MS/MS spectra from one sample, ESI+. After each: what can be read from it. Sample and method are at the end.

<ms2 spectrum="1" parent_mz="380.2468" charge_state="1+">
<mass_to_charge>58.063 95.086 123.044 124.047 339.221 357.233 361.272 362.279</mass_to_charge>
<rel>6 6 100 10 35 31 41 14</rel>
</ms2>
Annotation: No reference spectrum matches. No formula scored well. Low-mass fragments fit 123.044 C7H7O2+, 95.086 C7H11+. RT 6.9 min.

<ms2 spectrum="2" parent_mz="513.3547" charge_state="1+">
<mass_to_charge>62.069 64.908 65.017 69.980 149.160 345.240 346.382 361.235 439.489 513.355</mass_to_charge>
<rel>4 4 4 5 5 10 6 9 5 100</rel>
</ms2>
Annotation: Ion C30H50NaO5+, likely [M+Na]+ of C30H50O5; structure open. RT 5.7 min.

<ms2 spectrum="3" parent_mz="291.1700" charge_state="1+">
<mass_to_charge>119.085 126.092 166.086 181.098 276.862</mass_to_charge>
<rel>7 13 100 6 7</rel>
<assignment>"C9H11+" "C7H12NO+" "C9H12NO2+" "" ""</assignment>
</ms2>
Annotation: Ion C16H23N2O3+, likely [M+H]+ of C16H22N2O3; structure open. Confidence 0.73. RT 3.1 min.

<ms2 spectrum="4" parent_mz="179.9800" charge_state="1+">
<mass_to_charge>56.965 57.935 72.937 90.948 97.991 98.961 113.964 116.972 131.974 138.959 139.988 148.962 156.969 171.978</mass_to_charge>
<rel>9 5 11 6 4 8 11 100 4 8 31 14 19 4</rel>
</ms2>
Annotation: Reads as inorganic or metal-containing ion. Confidence 0.80. RT 11.9 min.

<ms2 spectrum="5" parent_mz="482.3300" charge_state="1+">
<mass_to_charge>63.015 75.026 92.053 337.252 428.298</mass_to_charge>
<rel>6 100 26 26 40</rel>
<assignment>"" "C3H7S+" "C3H10NS+" "C24H33O+" "C27H42NOS+ loss of 3 H2O"</assignment>
</ms2>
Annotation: Ion C27H48NO4S+, likely [M+H]+ of C27H47NO4S; structure open. A better scan would help confirm this. Confidence 0.75. RT 4.5 min.
Candidates for C27H47NO4S [M+H]+, with the chance of each: CSCCNC(=O)CCC(C)C1CCC2C3C(O)C(O)C4CC(O)CCC4(C)C3CCC12C: 0.30 | CSCCNC(=O)CCC(C)C1CCC2C3C(O)CC4CC(O)CCC4(C)C3CC(O)C12C: 0.17 | not listed: 0.53

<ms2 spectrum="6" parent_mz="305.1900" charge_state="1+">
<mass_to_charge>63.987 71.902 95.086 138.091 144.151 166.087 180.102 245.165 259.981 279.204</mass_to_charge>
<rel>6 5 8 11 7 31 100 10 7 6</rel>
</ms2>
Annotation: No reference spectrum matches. No formula scored well. Low-mass fragments fit 95.086 C7H11+. RT 3.5 min.

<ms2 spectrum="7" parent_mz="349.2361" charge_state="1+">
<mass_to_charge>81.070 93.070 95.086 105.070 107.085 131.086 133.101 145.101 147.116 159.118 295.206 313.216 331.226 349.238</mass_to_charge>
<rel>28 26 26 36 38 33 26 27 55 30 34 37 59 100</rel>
<assignment>"C6H9+" "C7H9+" "C7H11+" "C8H9+" "C8H11+" "C10H11+" "C10H13+" "C11H13+" "C11H15+" "C12H15+" "C21H27O+ loss of 3 H2O" "C21H29O2+ loss of 2 H2O" "C21H31O3+ loss of H2O" "C21H33O4+ precursor"</assignment>
</ms2>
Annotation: Tentatively Alfadolone, CC12CC(=O)C3C(CCC4CC(O)CCC43C)C1CCC2C(=O)CO or a related isomer (C21H32O4, [M+H]+). Confidence 0.68. RT 3.8 min.
Candidates for C21H32O4 [M+H]+, with the chance of each: Alfadolone, CC12CC(=O)C3C(CCC4CC(O)CCC43C)C1CCC2C(=O)CO: 0.47 | CC(=O)C1(O)CCC2C3CCC4CC(O)CCC4(C)C3C(=O)CC21C: 0.20 | CC(=O)C1CCC2C3CCC4CC(O)C(O)CC4(C)C3C(=O)CC12C: 0.07 | not listed: 0.26

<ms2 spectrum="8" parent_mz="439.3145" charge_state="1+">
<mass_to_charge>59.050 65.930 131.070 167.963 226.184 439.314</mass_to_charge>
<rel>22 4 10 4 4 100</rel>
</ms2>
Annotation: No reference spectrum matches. No formula scored well. Low-mass fragments fit 131.070 C6H11O3+, 59.050 C3H7O+. RT 4.3 min.

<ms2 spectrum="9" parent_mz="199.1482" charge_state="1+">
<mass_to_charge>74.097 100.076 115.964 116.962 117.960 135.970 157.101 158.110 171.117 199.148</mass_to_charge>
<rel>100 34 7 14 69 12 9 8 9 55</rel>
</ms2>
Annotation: Ion formula C15H19+; adduct and structure open. A better scan would help confirm this. Some main peaks are unassigned, so the spectrum may be mixed. RT 5.5 min.

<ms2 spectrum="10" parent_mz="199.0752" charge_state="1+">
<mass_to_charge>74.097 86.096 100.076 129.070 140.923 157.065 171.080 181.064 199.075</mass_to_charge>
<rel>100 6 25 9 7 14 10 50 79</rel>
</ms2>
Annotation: Tentative composition C13H11O2+. RT 3.2 min.

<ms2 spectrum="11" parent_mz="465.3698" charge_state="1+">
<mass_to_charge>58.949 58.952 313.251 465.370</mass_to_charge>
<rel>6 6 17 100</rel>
<assignment>"" "" "C20H34NaO+" "C30H50NaO2+ precursor"</assignment>
</ms2>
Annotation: Ion C30H50NaO2+, likely [M+Na]+ of C30H50O2; structure open. Class: Steroids and steroid derivatives. Confidence 0.72. RT 8.6 min.
Candidates for C30H50O2 [M+Na]+, with the chance of each: Betulin, C=C(C)C1CCC2(CO)CCC3(C)C(CCC4C5(C)CCC(O)C(C)(C)C5CCC43C)C12: 0.27 | Uvaol, CC1CCC2(CO)CCC3(C)C(=CCC4C5(C)CCC(O)C(C)(C)C5CCC43C)C2C1C: 0.03 | not listed: 0.70

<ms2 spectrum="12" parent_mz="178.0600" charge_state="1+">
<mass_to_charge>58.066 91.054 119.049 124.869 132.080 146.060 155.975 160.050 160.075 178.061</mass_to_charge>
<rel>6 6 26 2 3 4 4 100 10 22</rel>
<assignment>"" "C7H7+ loss of CHN3O2" "" "" "" "" "" "C8H6N3O+ loss of H2O" "" "C8H8N3O2+ precursor"</assignment>
</ms2>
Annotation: Ion C8H8N3O2+, likely [M+H]+ of C8H7N3O2; structure open. Confidence 0.75. RT 0.5 min.

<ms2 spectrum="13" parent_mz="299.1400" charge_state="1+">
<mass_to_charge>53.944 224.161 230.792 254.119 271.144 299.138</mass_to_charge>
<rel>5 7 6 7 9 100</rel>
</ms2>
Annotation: Ion formula C17H19N2O3+; adduct and structure open. A better scan would help confirm this. RT 8.8 min.

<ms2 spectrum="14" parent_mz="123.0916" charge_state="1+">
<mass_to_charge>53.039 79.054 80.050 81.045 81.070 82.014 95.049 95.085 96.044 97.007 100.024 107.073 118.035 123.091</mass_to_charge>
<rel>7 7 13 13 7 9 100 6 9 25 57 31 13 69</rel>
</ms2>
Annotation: Tentative composition C7H11N2+. RT 0.6 min.

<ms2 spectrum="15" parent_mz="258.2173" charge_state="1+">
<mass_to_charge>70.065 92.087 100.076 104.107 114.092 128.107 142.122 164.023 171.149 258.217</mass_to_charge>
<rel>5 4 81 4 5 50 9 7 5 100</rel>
<assignment>"C4H8N+" "" "C5H10NO+" "C5H14NO+" "C6H12NO+" "C7H14NO+" "C8H16NO+" "" "C9H19N2O+ loss of C4H9NO" "C13H28N3O2+ precursor"</assignment>
</ms2>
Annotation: Ion C13H28N3O2+, likely [M+H]+ of C13H27N3O2; structure open. Confidence 0.85. RT 0.5 min.
Candidates for C13H27N3O2 [M+H]+, with the chance of each: CCCC(=O)NCCCCNCCCNC(C)=O (in silico): 0.12 | CCCC(=O)NCCCNCCCCNC(C)=O (in silico): 0.07 | not listed: 0.81

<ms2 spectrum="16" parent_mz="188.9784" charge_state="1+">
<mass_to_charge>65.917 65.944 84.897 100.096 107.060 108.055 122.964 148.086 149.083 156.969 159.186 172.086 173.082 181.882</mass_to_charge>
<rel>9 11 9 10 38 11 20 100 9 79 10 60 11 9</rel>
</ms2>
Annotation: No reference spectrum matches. No formula scored well. RT 11.9 min.

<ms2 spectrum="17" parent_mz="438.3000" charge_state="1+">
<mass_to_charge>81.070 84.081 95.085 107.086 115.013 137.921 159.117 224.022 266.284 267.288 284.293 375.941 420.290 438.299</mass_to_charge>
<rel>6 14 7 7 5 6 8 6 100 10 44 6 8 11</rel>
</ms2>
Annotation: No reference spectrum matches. No formula scored well. Low-mass fragments fit 159.117 C12H15+, 107.086 C8H11+, 95.085 C7H11+, 84.081 C5H10N+, 81.070 C6H9+. RT 6.4 min.

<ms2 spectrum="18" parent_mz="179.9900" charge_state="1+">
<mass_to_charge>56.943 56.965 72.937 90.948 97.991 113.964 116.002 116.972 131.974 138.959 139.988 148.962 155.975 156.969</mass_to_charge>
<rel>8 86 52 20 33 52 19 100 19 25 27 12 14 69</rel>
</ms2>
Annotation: Reads as inorganic or metal-containing ion. Confidence 0.80. RT 12.1 min.

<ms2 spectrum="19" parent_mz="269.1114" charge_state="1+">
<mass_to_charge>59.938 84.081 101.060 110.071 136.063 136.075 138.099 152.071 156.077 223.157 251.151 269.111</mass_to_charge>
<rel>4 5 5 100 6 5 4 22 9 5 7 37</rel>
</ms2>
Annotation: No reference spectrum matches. No formula scored well. Low-mass fragments fit 152.071 C8H10NO2+, 136.075 C8H10NO+, 110.071 C5H8N3+. Possible markers: 110.071 (histidine immonium). RT 0.4 min.

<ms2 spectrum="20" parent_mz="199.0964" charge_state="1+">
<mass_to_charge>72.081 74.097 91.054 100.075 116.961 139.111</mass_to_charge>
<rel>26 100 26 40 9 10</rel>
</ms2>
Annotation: Tentative composition C10H15O4+. This ion alone may not settle the call. Some main peaks are unassigned, so the spectrum may be mixed. RT 2.8 min.

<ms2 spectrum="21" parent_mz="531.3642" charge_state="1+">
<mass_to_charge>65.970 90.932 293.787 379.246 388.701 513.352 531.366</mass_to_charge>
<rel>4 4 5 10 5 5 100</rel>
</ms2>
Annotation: Tentative composition C30H52NaO6+. RT 5.2 min.

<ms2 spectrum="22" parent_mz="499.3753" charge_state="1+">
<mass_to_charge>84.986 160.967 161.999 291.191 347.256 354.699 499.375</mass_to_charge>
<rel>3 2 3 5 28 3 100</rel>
<assignment>"" "" "" "" "C20H36NaO3+" "" "C30H52NaO4+ precursor"</assignment>
</ms2>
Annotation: Ion C30H52NaO4+, likely [M+Na]+ of C30H52O4; structure open. Confidence 0.70. RT 6.6 min.
Candidates for C30H52O4 [M+Na]+, with the chance of each: Protopanaxatriol, CC(C)=CCCC(C)(O)C1CCC2(C)C1C(O)CC1C3(C)CCC(O)C(C)(C)C3C(O)CC12C: 0.32 | Panaxatriol, CC1(C)CCCC(C)(C2CCC3(C)C2C(O)CC2C4(C)CCC(O)C(C)(C)C4C(O)CC23C)O1: 0.07 | not listed: 0.61

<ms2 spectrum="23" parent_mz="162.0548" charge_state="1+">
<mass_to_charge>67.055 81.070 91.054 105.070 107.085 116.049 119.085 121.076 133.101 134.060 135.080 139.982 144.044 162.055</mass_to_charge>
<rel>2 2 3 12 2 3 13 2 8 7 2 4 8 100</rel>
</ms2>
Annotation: Ion C9H8NO2+, likely [M+H]+ of C9H7NO2; structure open. RT 5.2 min.

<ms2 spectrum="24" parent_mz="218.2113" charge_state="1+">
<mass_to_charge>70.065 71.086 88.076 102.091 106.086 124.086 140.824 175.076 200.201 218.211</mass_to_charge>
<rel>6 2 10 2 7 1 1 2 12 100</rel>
<assignment>"C4H8N+" "C5H11+" "C4H10NO+" "C5H12NO+" "C4H12NO2+" "" "" "" "C12H26NO+ loss of H2O" "C12H28NO2+ precursor"</assignment>
</ms2>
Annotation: [M+H]+ of C12H27NO2; best candidate, uncertain: 2-[2-hydroxyethyl(octyl)amino]ethanol, CCCCCCCCN(CCO)CCO. Class: Organonitrogen compounds. Confidence 0.58. RT 3.4 min.
Candidates, with the chance of each: 2-[2-hydroxyethyl(octyl)amino]ethanol, CCCCCCCCN(CCO)CCO as [M+H]+: 0.58 | Dodecanoic acid, CCCCCCCCCCCC(=O)O as [M+NH4]+: 0.07 | not listed: 0.35

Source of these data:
Source: Rattus norvegicus
Acquired on: Q Exactive
Preparation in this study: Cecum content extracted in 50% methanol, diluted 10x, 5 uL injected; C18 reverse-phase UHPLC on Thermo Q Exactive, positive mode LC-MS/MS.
Extract: 50% MeOH
Material: cecum
Setting: site NY
Method: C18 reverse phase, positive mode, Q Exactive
Study: CMI - SEED - Cecum Metabolomics
MassIVE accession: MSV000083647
